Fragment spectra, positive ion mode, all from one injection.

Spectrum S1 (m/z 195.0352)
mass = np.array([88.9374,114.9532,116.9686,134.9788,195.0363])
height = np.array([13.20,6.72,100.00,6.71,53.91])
Likely inorganic or metal-containing ion. (p = 0.80). tR 1.2 min.

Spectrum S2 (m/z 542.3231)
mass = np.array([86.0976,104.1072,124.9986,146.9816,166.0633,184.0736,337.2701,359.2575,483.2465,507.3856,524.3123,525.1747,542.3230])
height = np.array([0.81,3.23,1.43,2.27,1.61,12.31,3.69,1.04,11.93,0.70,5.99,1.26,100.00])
Ion formula probably C28H49NO7P+. Class: Glycerophospholipids. (p = 0.57). tR 1.2 min.
Peaks:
86.0976: C5H12N+
104.1072: C5H14NO+
166.0633: C5H13NO3P+
184.0736: C5H15NO4P+
359.2575: C23H35O3+ (C5H14NO4P lost)
524.3123: C28H47NO6P+ (H2O lost)
542.3230: C28H49NO7P+ precursor

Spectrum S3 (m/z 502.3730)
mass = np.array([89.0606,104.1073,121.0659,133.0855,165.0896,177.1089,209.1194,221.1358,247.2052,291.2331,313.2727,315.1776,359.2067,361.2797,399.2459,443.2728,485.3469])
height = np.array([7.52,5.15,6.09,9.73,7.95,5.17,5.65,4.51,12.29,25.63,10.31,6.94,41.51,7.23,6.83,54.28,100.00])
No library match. Formula: undetermined. Neutral losses: NH3 to 485.3469. Low-mass fragments fit 121.0659 C8H9O+, 104.1073 C5H14NO+, 89.0606 C4H9O2+. tR 1.6 min.

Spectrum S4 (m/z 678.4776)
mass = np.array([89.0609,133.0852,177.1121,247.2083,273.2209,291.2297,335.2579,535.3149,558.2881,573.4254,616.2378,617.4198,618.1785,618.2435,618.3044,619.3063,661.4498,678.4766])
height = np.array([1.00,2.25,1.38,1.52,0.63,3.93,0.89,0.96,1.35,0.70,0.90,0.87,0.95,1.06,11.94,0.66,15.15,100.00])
[M+NH4]+ of C35H64O11; a weak lead is CCCCCCCCCc1ccc(OCCOCCOCCOCCOCCOCCOCCOCCOCCOCCO)cc1 or something close to it. (p = 0.52). tR 1.4 min.
Peaks:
89.0609: C4H9O2+
133.0852: C6H13O3+
177.1121: C8H17O4+
273.2209: C19H29O+
335.2579: C21H35O3+
535.3149: C26H47O11+ (C9H21N lost)
661.4498: C35H65O11+ (NH3 lost)
678.4766: C35H68NO11+ precursor
Structure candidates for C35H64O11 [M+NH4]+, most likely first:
CCCCCCCCCc1ccc(OCCOCCOCCOCCOCCOCCOCCOCCOCCOCCO)cc1, p=0.39
CCCCCCC(C)(C)c1ccc(OCCOCCOCCOCCOCCOCCOCCOCCOCCOCCO)cc1, p=0.07
CC(C)CCCCCCc1ccc(OCCOCCOCCOCCOCCOCCOCCOCCOCCOCCO)cc1, p=0.06
CC(C)C(C)CC(C)(C)c1ccc(OCCOCCOCCOCCOCCOCCOCCOCCOCCOCCO)cc1, p=0.05
CCC(C)CCC(CC)c1ccc(OCCOCCOCCOCCOCCOCCOCCOCCOCCOCCO)cc1, p=0.05
other, p=0.38

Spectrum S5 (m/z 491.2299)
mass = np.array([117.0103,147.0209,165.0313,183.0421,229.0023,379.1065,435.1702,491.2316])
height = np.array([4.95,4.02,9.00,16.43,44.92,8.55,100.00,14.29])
Ion formula probably C23H41O7P2+. Class: Benzene and substituted derivatives. (p = 0.59). tR 1.9 min.
Peaks:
147.0209: C5H8O3P+
165.0313: C5H10O4P+
229.0023: C5H11O6P2+
379.1065: C15H25O7P2+ (C8H16 lost)
435.1702: C19H33O7P2+ (C4H8 lost)
491.2316: C23H41O7P2+ precursor

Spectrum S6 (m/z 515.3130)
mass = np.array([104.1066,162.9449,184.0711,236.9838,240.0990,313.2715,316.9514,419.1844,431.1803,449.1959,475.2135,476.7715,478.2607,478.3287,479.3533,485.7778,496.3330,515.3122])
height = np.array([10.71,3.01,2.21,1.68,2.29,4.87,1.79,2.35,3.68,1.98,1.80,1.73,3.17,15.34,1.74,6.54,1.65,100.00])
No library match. Formula: undetermined. Low-mass fragments fit 104.1066 C5H14NO+. Often a marker: 104.1066 (choline); isomers are possible. tR 1.7 min.

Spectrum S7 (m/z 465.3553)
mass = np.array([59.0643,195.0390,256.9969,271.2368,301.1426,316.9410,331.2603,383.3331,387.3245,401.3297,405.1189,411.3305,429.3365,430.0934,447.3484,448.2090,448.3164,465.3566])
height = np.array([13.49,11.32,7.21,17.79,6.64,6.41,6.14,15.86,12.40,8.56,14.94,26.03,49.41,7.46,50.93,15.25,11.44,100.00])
Ion formula probably C28H49O5+. tR 1.2 min.

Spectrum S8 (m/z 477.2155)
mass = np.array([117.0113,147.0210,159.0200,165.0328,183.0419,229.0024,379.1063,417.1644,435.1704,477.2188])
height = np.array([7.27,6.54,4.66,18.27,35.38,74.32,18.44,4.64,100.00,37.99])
Ion formula probably C22H39O7P2+. Class: Benzene and substituted derivatives. (p = 0.74). tR 1.8 min.
Peaks:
147.0210: C5H8O3P+
159.0200: C6H8O3P+
229.0024: C5H11O6P2+
379.1063: C15H25O7P2+ (C7H14 lost)
435.1704: C19H33O7P2+ (C3H6 lost)
477.2188: C22H39O7P2+ precursor

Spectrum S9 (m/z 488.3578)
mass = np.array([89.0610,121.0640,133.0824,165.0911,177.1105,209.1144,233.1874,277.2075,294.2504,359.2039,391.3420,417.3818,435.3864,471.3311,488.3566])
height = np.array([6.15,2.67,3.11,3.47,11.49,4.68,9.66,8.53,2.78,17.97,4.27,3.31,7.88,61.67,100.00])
Likely CC(C)(C)CC(C)(C)c1ccc(OCCOCCOCCOCCOCCOCCO)cc1 (C26H46O7, [M+NH4]+). Class: Benzene and substituted derivatives. A better scan would help confirm this. (p = 0.73). tR 1.2 min.
Peaks:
121.0640: C8H9O+
165.0911: C10H13O2+
391.3420: C22H47O5+ (C4H3NO2 lost)
471.3311: C26H47O7+ (NH3 lost)
488.3566: C26H50NO7+ precursor
Structure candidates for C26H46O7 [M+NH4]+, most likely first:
CC(C)(C)CC(C)(C)c1ccc(OCCOCCOCCOCCOCCOCCO)cc1, p=0.73
other, p=0.27

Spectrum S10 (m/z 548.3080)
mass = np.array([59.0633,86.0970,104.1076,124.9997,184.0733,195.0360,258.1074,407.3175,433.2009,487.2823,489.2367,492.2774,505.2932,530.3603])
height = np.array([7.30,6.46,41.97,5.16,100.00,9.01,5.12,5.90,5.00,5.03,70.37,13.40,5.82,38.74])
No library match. Formula: undetermined. Neutral losses: C3H9N to 489.2367. Low-mass fragments fit 104.1076 C5H14NO+, 86.0970 C5H12N+. Often a marker: 104.1076 (choline); isomers are possible. tR 2.1 min.

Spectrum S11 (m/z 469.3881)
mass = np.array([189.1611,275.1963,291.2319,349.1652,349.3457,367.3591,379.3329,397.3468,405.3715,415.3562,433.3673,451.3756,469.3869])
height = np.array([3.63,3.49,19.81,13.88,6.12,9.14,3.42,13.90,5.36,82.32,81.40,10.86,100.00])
Likely formula C28H52O5 ([M+H]+, ion C28H53O5+). (p = 0.86). tR 1.6 min.
Peaks:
349.3457: C24H45O+ (C4H8O4 lost)
367.3591: C24H47O2+ (C4H6O3 lost)
397.3468: C28H45O+ (H8O4 lost)
405.3715: C27H49O2+ (CH2O2 + H2O lost)
415.3562: C28H47O2+ (3 H2O lost)
433.3673: C28H49O3+ (2 H2O lost)
469.3869: C28H53O5+ precursor

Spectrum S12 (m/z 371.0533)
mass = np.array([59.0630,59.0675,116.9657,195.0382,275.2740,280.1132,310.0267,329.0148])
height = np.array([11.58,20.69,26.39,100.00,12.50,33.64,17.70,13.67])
Likely metal adduct ion. A better scan would help confirm this. (p = 0.74). tR 1.2 min.

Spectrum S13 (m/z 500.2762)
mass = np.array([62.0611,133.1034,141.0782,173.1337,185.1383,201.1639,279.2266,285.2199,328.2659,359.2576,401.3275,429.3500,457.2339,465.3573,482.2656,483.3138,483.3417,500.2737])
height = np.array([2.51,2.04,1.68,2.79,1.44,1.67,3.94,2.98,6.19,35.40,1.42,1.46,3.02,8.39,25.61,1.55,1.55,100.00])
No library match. Candidate ion formulas, none certain: C27H38N3O6+, score 0.14. Neutral losses: H2O to 482.2656, C2H8NO4P to 359.2576. Low-mass fragments fit 173.1337 C13H17+, 62.0611 C2H8NO+. tR 1.1 min.

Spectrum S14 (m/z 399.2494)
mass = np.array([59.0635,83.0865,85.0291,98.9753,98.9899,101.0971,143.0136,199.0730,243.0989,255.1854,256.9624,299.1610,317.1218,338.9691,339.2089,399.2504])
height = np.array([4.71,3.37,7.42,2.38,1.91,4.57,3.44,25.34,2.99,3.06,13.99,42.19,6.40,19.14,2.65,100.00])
[M+H]+ of C18H39O7P; best candidate, uncertain: Tri(butoxyethyl)phosphate, CCCCOCCOP(=O)(OCCOCCCC)OCCOCCCC. Class: Organic phosphoric acids and derivatives. (p = 0.65). tR 1.2 min.
Peaks:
83.0865: C6H11+
85.0291: C4H5O2+
101.0971: C6H13O+
199.0730: C6H16O5P+
243.0989: C8H20O6P+ (C10H20O lost)
299.1610: C12H28O6P+ (C6H12O lost)
399.2504: C18H40O7P+ precursor
Structure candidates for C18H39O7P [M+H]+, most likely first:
Tri(butoxyethyl)phosphate, CCCCOCCOP(=O)(OCCOCCCC)OCCOCCCC, p=0.65
other, p=0.35

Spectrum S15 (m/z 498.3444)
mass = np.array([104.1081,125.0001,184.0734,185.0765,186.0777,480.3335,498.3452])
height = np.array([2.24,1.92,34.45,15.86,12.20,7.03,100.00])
Ion formula probably C24H51NO7P+. The selected precursor is its M+2 isotope peak. tR 1.6 min.

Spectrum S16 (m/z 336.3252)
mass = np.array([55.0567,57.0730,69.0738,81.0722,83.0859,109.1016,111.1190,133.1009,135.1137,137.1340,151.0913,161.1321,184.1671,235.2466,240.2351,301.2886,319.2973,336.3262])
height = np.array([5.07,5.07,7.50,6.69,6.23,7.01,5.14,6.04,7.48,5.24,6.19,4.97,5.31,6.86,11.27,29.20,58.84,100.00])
Ion formula probably C22H42NO+. A better scan would help confirm this. tR 2.1 min.

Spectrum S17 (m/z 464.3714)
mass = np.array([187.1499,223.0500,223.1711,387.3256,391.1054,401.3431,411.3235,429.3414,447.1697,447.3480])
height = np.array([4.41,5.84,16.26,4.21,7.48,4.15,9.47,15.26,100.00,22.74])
Ion formula probably C28H50NO4+. A better scan would help confirm this. Much of the strong signal is not assigned to this ion. tR 1.6 min.

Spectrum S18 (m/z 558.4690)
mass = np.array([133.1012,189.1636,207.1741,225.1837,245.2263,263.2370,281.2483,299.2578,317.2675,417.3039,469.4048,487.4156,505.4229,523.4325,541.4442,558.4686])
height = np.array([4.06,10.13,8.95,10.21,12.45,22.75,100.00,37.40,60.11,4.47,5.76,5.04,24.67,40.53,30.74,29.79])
Ion formula probably C32H64NO6+. (p = 0.89). tR 1.9 min.
Peaks:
133.1012: C10H13+
189.1636: C14H21+
207.1741: C14H23O+
225.1837: C14H25O2+
245.2263: C18H29+
263.2370: C18H31O+
281.2483: C18H33O2+
299.2578: C18H35O3+
317.2675: C18H37O4+
469.4048: C32H53O2+ (H11NO4 lost)
487.4156: C32H55O3+ (H9NO3 lost)
505.4229: C32H57O4+ (2 H2O + NH3 lost)
541.4442: C32H61O6+ (NH3 lost)
558.4686: C32H64NO6+ precursor

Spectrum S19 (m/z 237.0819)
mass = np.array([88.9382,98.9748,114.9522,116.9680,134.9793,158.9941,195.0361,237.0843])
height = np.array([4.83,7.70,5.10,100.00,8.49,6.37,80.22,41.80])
Probably not a sample metabolite as such: calcium adduct ion, CaC8H21O3S+. (p = 0.93). tR 1.0 min.

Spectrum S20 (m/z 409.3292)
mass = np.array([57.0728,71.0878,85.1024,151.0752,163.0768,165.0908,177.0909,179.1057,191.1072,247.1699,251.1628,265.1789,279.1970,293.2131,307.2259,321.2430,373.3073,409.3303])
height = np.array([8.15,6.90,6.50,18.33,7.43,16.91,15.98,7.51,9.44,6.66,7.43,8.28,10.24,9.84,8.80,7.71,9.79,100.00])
Ion formula probably C25H45O4+. A better scan would help confirm this. (p = 0.74). tR 2.1 min.
Peaks:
85.1024: C6H13+
151.0752: C9H11O2+
165.0908: C10H13O2+
177.0909: C11H13O2+
179.1057: C11H15O2+
191.1072: C12H15O2+
251.1628: C15H23O3+ (C10H22O lost)
265.1789: C16H25O3+ (C9H20O lost)
279.1970: C17H27O3+ (C8H18O lost)
293.2131: C18H29O3+ (C7H16O lost)
307.2259: C19H31O3+ (C6H14O lost)
321.2430: C20H33O3+ (C5H12O lost)
409.3303: C25H45O4+ precursor

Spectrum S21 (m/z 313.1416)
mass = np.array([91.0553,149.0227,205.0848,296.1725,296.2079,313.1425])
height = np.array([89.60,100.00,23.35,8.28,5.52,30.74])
Likely Benzyl butyl phthalate, CCCCOC(=O)c1ccccc1C(=O)OCc1ccccc1 or a close isomer (C19H20O4, [M+H]+). Class: Benzene and substituted derivatives. (p = 0.80). tR 1.1 min.
Peaks:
91.0553: C7H7+
149.0227: C8H5O3+ (C11H16O lost)
205.0848: C12H13O3+ (C7H8O lost)
313.1425: C19H21O4+ precursor
Structure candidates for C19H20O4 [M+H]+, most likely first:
Benzyl butyl phthalate, CCCCOC(=O)c1ccccc1C(=O)OCc1ccccc1, p=0.46
other, p=0.54

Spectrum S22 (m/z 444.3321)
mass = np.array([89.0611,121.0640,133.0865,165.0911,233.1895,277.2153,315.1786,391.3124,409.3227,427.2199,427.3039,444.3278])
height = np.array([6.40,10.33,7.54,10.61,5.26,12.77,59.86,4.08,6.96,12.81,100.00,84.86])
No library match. Candidate ion formulas, none certain: C24H46NO6+, score 0.84. Top candidate: [M+NH4]+ of C24H42O6. Under C24H46NO6+: main product ions: 427.3039 C24H43O6+, 315.1786 C16H27O6+, 233.1895 C16H25O+, 165.0911 C10H13O2+, 121.0640 C8H9O+. tR 1.3 min.

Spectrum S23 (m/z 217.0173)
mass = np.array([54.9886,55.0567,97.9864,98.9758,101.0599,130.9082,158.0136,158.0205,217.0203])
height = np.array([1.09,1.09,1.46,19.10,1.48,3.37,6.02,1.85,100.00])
Probably not a sample metabolite as such: iron adduct ion, FeC10H11NO+. (p = 0.55). tR 1.3 min.

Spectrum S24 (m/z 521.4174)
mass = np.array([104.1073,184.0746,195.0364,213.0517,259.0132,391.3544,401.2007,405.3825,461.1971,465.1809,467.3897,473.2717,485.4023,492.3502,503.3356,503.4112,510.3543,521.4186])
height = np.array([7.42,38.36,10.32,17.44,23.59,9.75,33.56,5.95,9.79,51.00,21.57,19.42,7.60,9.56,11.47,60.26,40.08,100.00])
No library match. Formula: undetermined. Neutral losses: 3 H2O to 467.3897. Low-mass fragments fit 104.1073 C5H14NO+. tR 2.0 min.

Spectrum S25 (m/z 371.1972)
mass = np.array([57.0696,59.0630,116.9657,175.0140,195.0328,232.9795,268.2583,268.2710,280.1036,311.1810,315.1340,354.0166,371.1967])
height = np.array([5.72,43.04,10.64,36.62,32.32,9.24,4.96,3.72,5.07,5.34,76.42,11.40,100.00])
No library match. Formula: undetermined. Neutral losses: C4H8 to 315.1340. Low-mass fragments fit 57.0696 C4H9+. tR 1.0 min.

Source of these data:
Species: Homo sapiens
Method: positive mode QTOF
Clinical group: bipolar disorder (type I)
Material: fasted plasma
Dataset: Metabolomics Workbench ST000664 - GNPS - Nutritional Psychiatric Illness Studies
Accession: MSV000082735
